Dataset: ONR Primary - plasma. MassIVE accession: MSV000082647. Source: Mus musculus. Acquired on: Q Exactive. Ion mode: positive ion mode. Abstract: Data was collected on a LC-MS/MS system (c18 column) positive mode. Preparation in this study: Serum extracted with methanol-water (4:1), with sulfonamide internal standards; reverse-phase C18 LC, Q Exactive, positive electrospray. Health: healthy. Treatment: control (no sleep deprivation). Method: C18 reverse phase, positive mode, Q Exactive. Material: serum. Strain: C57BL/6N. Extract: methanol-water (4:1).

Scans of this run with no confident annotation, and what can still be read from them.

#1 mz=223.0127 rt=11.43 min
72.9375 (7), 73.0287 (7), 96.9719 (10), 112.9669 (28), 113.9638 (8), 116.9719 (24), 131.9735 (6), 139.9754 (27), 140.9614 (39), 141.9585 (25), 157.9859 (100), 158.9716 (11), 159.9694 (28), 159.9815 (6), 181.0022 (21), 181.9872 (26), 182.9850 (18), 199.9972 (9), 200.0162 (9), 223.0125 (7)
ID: Reads as inorganic or metal-containing ion.

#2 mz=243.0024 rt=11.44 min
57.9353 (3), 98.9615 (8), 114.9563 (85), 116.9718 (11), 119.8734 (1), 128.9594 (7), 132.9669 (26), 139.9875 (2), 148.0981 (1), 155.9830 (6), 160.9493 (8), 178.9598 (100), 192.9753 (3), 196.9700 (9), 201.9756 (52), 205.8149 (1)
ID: Reads as inorganic or metal-containing ion.

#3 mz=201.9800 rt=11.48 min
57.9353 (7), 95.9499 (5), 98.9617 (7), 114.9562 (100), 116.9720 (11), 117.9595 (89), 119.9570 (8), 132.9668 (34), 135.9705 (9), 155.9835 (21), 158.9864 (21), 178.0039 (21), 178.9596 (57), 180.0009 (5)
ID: Reads as inorganic or metal-containing ion.

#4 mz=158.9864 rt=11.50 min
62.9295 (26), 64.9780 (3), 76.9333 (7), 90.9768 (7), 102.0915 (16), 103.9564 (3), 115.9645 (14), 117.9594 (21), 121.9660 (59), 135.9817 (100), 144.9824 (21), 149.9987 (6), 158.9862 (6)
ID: Reads as inorganic or metal-containing ion.

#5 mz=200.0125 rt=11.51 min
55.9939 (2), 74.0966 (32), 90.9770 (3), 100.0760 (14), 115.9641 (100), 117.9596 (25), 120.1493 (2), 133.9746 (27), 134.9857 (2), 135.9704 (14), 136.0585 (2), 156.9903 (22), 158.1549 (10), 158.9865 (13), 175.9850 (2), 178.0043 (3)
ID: Reads as inorganic or metal-containing ion.

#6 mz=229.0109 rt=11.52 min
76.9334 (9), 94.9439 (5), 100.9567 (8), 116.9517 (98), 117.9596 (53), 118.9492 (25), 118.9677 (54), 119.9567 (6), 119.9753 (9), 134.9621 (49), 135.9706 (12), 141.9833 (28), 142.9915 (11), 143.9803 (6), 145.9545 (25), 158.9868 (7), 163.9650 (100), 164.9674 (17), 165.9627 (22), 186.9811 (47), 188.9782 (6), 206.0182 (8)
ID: Reads as inorganic or metal-containing ion.

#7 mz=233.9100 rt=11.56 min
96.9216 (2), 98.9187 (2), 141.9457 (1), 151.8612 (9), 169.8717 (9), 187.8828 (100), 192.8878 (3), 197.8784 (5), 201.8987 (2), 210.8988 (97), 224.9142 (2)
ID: Reads as inorganic or metal-containing ion.

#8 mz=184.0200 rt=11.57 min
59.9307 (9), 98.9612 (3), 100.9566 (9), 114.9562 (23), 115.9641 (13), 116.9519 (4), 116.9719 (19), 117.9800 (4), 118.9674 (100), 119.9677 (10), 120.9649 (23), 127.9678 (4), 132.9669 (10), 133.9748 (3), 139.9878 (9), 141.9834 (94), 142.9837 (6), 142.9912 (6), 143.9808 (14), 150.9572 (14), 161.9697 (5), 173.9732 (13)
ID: Reads as inorganic or metal-containing ion.
